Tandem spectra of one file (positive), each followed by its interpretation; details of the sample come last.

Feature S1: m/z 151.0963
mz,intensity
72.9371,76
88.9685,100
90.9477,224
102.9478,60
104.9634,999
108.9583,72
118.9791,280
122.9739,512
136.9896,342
C6H15O4+; most likely C6H14O4 as [M+H]+. No structure assigned. Some main peaks are unassigned, so the spectrum may be mixed. RT = 25.9 min

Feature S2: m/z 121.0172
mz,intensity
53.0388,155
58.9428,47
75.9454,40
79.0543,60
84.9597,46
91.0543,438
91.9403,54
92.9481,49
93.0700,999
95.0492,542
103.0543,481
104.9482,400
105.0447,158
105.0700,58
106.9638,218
Reads as inorganic or metal-containing ion. This scan alone may not settle the call. Estimated probability 0.78. RT = 25.9 min

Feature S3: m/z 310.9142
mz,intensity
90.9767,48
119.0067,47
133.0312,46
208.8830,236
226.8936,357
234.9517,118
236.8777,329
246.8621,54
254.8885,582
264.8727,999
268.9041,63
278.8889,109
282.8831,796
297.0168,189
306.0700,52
Reads as inorganic or metal-containing ion. Estimated probability 0.80. RT = 25.9 min

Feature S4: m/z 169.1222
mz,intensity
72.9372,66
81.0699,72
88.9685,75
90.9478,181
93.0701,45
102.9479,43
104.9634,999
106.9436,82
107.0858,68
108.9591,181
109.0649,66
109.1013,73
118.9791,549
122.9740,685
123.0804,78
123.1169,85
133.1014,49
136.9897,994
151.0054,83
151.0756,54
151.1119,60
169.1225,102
C10H17O2+; most likely C10H16O2 as [M+H]+. No structure assigned. Some main peaks are unassigned, so the spectrum may be mixed. RT = 25.9 min

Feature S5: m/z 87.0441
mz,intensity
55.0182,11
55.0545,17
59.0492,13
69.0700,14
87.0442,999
Best ion formula, uncertain: C4H7O2+. This ion alone may not settle the call. RT = 25.9 min

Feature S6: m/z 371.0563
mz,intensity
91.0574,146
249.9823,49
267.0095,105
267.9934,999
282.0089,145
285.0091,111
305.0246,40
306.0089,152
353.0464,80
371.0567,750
No formula scored well. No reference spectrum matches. RT = 25.9 min

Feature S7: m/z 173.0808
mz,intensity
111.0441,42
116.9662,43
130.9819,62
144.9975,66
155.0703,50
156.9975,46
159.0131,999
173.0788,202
Best ion formula, uncertain: C8H13O4+. May be an in-source fragment. Some main peaks are unassigned, so the spectrum may be mixed. RT = 25.9 min

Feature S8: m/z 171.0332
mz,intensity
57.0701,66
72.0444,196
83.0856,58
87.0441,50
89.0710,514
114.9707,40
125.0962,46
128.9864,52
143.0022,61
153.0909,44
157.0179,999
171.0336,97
Likely calcium adduct ion: CaC6H11O3+. Estimated probability 0.57. RT = 25.9 min

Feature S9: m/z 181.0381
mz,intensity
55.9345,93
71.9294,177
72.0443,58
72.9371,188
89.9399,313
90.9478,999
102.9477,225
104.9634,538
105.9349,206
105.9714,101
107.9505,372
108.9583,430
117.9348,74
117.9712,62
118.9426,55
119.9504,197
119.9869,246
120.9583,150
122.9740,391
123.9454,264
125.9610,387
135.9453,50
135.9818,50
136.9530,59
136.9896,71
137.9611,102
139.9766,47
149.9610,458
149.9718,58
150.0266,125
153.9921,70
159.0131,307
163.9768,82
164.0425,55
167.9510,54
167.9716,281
Reads as inorganic or metal-containing ion. Estimated probability 0.80. RT = 26.0 min

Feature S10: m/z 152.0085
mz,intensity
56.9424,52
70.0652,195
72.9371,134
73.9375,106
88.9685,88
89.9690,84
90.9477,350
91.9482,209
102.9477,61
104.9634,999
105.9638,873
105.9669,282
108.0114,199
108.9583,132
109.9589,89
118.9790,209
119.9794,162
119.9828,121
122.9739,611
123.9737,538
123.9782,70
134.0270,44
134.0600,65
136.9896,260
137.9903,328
Reads as inorganic or metal-containing ion. Estimated probability 0.80. RT = 26.0 min

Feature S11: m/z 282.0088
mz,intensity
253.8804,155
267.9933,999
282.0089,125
C13H10Cl2NO2+; most likely C13H9Cl2NO2 as [M+H]+. No structure assigned. Estimated probability 0.71. RT = 26.0 min.
Peaks:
267.9933 C12H8Cl2NO2+ (CH2 lost)
282.0089 precursor

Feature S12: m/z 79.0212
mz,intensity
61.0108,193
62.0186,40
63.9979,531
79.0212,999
[M+H]+ of C2H6OS: Dimethyl sulfoxide, C[S+](C)[O-]. Estimated probability 0.90. RT = 26.0 min.
Peaks:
61.0108 C2H5S+ (H2O lost)
79.0212 precursor
Candidates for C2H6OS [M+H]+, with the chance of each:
Dimethyl sulfoxide, C[S+](C)[O-] 0.90
other 0.10

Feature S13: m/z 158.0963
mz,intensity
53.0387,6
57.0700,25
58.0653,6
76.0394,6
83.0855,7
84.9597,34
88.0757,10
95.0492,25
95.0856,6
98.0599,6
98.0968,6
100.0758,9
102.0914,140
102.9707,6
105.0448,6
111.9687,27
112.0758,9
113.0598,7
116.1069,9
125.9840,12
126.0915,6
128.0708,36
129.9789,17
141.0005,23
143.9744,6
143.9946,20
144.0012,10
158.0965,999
No formula scored well. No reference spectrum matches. RT = 26.0 min

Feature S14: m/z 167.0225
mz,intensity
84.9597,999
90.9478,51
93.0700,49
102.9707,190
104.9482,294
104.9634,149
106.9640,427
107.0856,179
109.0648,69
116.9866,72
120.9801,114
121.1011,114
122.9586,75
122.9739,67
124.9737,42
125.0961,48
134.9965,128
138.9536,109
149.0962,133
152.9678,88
Reads as inorganic or metal-containing ion. Estimated probability 0.80. RT = 26.0 min

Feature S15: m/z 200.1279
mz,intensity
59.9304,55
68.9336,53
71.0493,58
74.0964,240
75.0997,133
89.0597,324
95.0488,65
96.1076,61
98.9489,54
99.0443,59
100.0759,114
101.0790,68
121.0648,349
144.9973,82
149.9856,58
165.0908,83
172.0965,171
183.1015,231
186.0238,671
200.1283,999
Ion formula C10H18NO3+; adduct and structure open. Class: Phenol ethers. Estimated probability 0.99. RT = 26.1 min.
Peaks:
71.0493 C4H7O+
89.0597 C4H9O2+
95.0488 C6H7O+
99.0443 C5H7O2+
121.0648 C8H9O+ (C2H9NO2 lost)
165.0908 C10H13O2+ (H2O + NH3 lost)
172.0965 C8H14NO3+ (C2H4 lost)
183.1015 C10H15O3+ (NH3 lost)
200.1283 precursor

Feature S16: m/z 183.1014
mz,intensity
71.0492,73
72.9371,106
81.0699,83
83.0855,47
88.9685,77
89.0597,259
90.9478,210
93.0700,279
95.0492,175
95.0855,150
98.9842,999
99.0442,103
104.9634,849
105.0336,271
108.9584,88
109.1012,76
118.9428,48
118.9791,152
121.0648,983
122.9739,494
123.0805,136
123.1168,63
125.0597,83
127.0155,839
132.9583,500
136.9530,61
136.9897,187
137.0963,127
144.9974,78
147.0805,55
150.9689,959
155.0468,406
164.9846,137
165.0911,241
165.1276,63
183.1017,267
C10H15O3+; most likely C10H14O3 as [M+H]+. No structure assigned. Some main peaks are unassigned, so the spectrum may be mixed. RT = 26.1 min

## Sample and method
Acquired on: Q Exactive HF
Preparation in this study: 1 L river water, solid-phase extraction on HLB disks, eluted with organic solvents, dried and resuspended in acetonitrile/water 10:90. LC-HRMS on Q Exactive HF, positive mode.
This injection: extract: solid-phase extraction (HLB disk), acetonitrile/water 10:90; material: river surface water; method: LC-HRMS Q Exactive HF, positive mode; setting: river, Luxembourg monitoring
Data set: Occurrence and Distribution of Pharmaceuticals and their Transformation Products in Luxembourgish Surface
